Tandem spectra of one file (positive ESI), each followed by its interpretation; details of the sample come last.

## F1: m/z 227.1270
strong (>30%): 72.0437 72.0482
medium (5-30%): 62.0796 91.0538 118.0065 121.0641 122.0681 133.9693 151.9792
By mass alone: 121.0641 C8H9O+, 91.0538 C7H7+. No confident formula. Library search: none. Retention 1877 s.

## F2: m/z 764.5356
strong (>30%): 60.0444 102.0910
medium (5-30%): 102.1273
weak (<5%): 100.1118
By mass alone: 102.1273 C6H16N+, 102.0910 C5H12NO+, 60.0444 C2H6NO+. No confident formula. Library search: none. Retention 1864 s.

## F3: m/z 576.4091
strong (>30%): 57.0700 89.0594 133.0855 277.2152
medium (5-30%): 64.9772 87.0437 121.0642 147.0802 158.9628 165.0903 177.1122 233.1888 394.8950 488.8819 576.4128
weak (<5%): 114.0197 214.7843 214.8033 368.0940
[M+NH4]+ of C30H54O9; a weak lead is Anapoe-X-114, CC(C)(C)CC(C)(C)c1ccc(OCCOCCOCCOCCOCCOCCOCCOCCO)cc1 or something close to it. Retention 1865 s.
Annotated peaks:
  57.0700 = C4H9+
  87.0437 = C4H7O2+
  89.0594 = C4H9O2+
  121.0642 = C8H9O+
  133.0855 = C6H13O3+
  147.0802 = C10H11O+
  165.0903 = C10H13O2+
  177.1122 = C8H17O4+
  233.1888 = C16H25O+
  277.2152 = C18H29O2+
  576.4128 = C30H58NO9+ (precursor)
Chance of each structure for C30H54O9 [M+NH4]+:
  32% Anapoe-X-114, CC(C)(C)CC(C)(C)c1ccc(OCCOCCOCCOCCOCCOCCOCCOCCO)cc1
  11% CCCCCCCCc1ccc(OCCOCCOCCOCCOCCOCCOCCOCCO)cc1
  57% other

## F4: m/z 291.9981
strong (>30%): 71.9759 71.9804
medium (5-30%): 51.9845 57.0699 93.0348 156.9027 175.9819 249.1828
Reads as inorganic or metal-containing ion. Retention 1876 s.

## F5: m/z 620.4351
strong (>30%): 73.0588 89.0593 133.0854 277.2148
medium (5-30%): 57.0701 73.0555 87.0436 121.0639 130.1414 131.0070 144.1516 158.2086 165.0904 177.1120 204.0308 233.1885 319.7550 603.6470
[M+NH4]+ of C32H58O10; a weak lead is CCCCCCCCc1ccc(OCCOCCOCCOCCOCCOCCOCCOCCOCCO)cc1 or something close to it. Retention 1870 s.
Annotated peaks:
  57.0701 = C4H9+
  87.0436 = C4H7O2+
  89.0593 = C4H9O2+
  121.0639 = C8H9O+
  133.0854 = C6H13O3+
  165.0904 = C10H13O2+
  177.1120 = C8H17O4+
  233.1885 = C16H25O+
  277.2148 = C18H29O2+
Chance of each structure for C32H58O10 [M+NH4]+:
  30% Igepal CA, CC(C)(C)CC(C)(C)c1ccc(OCCOCCOCCOCCOCCOCCOCCOCCOCCO)cc1
  28% CCCCCCCCc1ccc(OCCOCCOCCOCCOCCOCCOCCOCCOCCO)cc1
  42% other

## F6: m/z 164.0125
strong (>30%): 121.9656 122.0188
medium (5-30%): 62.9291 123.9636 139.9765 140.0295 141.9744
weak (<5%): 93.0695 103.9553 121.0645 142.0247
Reads as inorganic or metal-containing ion. Retention 1871 s.

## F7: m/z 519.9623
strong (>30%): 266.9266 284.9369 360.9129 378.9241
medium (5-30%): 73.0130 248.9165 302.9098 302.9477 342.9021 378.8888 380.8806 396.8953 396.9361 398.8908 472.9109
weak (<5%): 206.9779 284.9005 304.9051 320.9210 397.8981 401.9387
Reads as inorganic or metal-containing ion. Retention 1856 s.

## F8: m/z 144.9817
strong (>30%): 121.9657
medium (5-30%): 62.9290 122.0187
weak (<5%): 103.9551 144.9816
Reads as inorganic or metal-containing ion. Retention 1879 s.

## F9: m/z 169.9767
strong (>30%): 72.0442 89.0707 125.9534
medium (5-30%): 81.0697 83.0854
No confident formula. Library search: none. Retention 1870 s.

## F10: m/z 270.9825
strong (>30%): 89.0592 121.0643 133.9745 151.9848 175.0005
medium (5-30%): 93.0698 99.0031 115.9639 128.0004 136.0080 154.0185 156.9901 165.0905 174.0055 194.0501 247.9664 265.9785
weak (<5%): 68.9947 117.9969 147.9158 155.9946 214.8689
No confident formula. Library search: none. Retention 1856 s.

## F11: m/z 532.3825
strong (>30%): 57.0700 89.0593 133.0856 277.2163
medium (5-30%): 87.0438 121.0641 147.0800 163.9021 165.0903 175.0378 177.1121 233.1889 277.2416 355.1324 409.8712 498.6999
Likely CC(C)(C)CC(C)(C)c1ccc(OCCOCCOCCOCCOCCOCCOCCO)cc1 (C28H50O8, [M+NH4]+). Retention 1877 s.
Annotated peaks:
  57.0700 = C4H9+ (piece *C(C)(C)C)
  87.0438 = C4H7O2+
  121.0641 = C8H9O+
  147.0800 = C10H11O+
  165.0903 = C10H13O2+
  175.0378 = C10H7O3+
  233.1889 = C16H25O+ (piece *CCOc1ccc(C(C)(C)CC(C)(C)C)cc1)
Chance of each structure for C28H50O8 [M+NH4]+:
  78% CC(C)(C)CC(C)(C)c1ccc(OCCOCCOCCOCCOCCOCCOCCO)cc1
  22% other

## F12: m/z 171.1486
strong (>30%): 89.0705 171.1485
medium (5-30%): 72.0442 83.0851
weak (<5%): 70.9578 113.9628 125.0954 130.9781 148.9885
Ion C9H19N2O+, likely [M+H]+ of C9H18N2O; structure open. Retention 1867 s.
Annotated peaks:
  72.0442 = C3H6NO+ loss of C6H13N
  83.0851 = C6H11+ loss of C3H8N2O
  89.0705 = C3H9N2O+ loss of C6H10
  171.1485 = C9H19N2O+ (precursor)
Chance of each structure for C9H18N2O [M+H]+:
  14% 3-Cyclohexyl-1,1-dimethylurea, CN(C)C(=O)NC1CCCCC1
  86% other

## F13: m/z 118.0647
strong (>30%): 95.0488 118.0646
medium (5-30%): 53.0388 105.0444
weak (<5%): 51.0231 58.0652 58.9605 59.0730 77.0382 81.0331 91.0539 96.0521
Tentative composition C8H8N+. Retention 1858 s.

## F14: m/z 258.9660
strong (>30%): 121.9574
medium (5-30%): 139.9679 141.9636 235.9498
Reads as inorganic or metal-containing ion. Retention 1859 s.

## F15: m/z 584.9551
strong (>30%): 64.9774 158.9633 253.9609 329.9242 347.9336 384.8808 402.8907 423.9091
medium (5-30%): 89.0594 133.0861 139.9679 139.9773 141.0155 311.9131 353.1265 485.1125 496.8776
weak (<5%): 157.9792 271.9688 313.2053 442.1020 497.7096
Reads as inorganic or metal-containing ion. Retention 1856 s.

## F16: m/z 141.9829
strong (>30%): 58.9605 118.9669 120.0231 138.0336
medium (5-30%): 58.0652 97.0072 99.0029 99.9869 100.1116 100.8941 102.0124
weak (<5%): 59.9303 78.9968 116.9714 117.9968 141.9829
No confident formula. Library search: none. Retention 1859 s.

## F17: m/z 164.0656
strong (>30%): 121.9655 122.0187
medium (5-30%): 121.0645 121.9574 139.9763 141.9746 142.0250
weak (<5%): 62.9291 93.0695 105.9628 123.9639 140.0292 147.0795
Losses from the precursor: C3H6 to 122.0187. No confident formula. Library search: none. Retention 1867 s.

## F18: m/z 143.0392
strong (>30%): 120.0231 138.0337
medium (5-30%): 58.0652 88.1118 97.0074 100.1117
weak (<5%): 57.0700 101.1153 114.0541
No confident formula. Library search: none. Retention 1877 s.

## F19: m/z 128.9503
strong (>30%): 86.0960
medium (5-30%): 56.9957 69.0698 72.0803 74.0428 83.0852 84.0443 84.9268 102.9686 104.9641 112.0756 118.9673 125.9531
No confident formula. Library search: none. Retention 1857 s.

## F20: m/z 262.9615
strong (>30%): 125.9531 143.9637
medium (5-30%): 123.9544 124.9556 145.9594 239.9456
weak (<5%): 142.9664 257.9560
Reads as inorganic or metal-containing ion. Retention 1857 s.

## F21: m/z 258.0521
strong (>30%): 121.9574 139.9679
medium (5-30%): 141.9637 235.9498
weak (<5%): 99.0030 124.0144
Reads as inorganic or metal-containing ion. Retention 1858 s.

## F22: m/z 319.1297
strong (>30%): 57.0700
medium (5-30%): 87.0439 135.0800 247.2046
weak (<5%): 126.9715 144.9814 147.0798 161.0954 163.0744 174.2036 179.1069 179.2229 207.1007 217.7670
Ranked ion formulas (unconfirmed): C14H24O6P+ (64% of fragment height); C19H20NaO3+ (64% of fragment height). The first would be C14H23O6P as [M+H]+. Assuming C14H24O6P+: fragments: 207.1007 C12H15O3+, 161.0954 C11H13O+, 147.0798 C10H11O+, 135.0800 C9H11O+, 87.0439 C4H7O2+, 57.0700 C4H9+. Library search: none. Retention 1863 s.

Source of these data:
Sample origin: Staphylococcus aureus
MS platform: Q Exactive Plus
This injection: strain: SA113; extract: trypsin digest in MeOH/H2O 1:1; material: purified lipoprotein Lpl1 tryptic digest
Title: Staphylococcus aureus lipopeptides
